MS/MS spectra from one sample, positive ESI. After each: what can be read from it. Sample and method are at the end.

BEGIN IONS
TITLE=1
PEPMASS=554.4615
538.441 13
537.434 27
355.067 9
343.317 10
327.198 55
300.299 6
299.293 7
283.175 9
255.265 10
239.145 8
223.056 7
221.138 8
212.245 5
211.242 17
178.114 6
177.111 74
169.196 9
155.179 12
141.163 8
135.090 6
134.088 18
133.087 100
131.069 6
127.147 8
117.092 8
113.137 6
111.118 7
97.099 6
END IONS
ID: [M+NH4]+ of C29H60O8; a weak lead is CCCCCCCCCCCCCCCOCCOCCOCCOCCOCCOCCOCCO or something close to it. (p = 0.54). RT = 612 s.
Peak formulas, by exact mass: m/z 97.099 C7H13+ | m/z 111.118 C8H15+ | m/z 117.092 C6H13O2+ | m/z 127.147 C9H19+ | m/z 131.069 C6H11O3+ | m/z 141.163 C10H21+ | m/z 155.179 C11H23+ | m/z 169.196 C12H25+ | m/z 211.242 C15H31+ | m/z 255.265 C17H35O+ | m/z 283.175 C12H27O7+ | m/z 299.293 C19H39O2+ | m/z 327.198 C14H31O8+ | m/z 537.434 C29H61O8+
Structure candidates for C29H60O8 [M+NH4]+, most likely first: CCCCCCCCCCCCCCCOCCOCCOCCOCCOCCOCCOCCO 0.54 | not listed 0.46

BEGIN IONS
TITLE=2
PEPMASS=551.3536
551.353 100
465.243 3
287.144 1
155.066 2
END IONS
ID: Tentative composition C31H51O8+. This scan alone may not settle the call. (p = 0.81). RT = 516 s.
Peak formulas, by exact mass: m/z 287.144 C21H19O+ | m/z 465.243 C25H37O8+ | m/z 551.353 C31H51O8+ precursor

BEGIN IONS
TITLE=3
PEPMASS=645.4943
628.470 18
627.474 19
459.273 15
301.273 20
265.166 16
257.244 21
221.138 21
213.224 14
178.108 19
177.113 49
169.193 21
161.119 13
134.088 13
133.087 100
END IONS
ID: Neutral losses: NH3 to 628.470. By mass alone: 169.193 C12H25+. Ranked ion formulas (unconfirmed): C37H65N4O5+, score 0.46; C34H69N4O5S+, score 0.22. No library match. RT = 526 s

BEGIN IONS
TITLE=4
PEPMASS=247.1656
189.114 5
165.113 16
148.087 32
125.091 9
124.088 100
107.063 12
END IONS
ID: Tentative composition C12H19N6+. (p = 0.74). RT = 856 s.
Peak formulas, by exact mass: m/z 124.088 C6H10N3+ | m/z 148.087 C8H10N3+ | m/z 165.113 C8H13N4+ | m/z 189.114 C10H13N4+

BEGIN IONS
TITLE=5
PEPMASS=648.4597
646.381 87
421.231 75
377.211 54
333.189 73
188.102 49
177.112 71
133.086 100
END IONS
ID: Tentative composition C32H67NNaO10+. This ion alone may not settle the call. (p = 0.87). RT = 604 s.
Peak formulas, by exact mass: m/z 133.086 C6H13O3+ | m/z 177.112 C8H17O4+ | m/z 377.211 C16H34NaO8+

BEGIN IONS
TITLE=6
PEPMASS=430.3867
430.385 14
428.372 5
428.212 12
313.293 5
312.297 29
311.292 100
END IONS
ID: Tentative composition C25H52NO4+. (p = 0.56). RT = 542 s.
Peak formulas, by exact mass: m/z 311.292 C20H39O2+ | m/z 430.385 C25H52NO4+ precursor
Structure candidates for C25H52NO4 [M]+, most likely first: bis(2-hydroxyethyl)-methyl-(2-octadecanoyloxyethyl)azanium, CCCCCCCCCCCCCCCCCC(=O)OCC[N+](C)(CCO)CCO 0.39 | not listed 0.61

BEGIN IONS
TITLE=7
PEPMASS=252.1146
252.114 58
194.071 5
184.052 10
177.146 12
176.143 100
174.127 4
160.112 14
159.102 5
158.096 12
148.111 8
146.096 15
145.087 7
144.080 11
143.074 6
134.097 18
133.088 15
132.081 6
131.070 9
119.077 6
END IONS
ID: Neutral losses: C5H8 to 184.052. By mass alone: 132.081 C9H10N+. Ranked ion formulas (unconfirmed): C14H19ClNO+, score 0.27. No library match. RT = 854 s

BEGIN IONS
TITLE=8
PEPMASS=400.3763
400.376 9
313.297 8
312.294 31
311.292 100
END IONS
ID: [M]+ of C24H50NO3; a weak lead is 2-hydroxyethyl-dimethyl-(2-octadecanoyloxyethyl)azanium, CCCCCCCCCCCCCCCCCC(=O)OCC[N+](C)(C)CCO or something close to it. (p = 0.59). RT = 552 s.
Peak formulas, by exact mass: m/z 311.292 C20H39O2+ | m/z 400.376 C24H50NO3+ precursor
Structure candidates for C24H50NO3 [M]+, most likely first: 2-hydroxyethyl-dimethyl-(2-octadecanoyloxyethyl)azanium, CCCCCCCCCCCCCCCCCC(=O)OCC[N+](C)(C)CCO 0.59 | not listed 0.41

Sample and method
Study organism: Homo sapiens
Mass spectrometer: maXis
Preparation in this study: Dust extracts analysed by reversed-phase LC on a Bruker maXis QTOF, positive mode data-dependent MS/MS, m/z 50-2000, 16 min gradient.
Material: child mattress dust
Health: no asthma
Study: Mattress Dust
Keywords: asthma
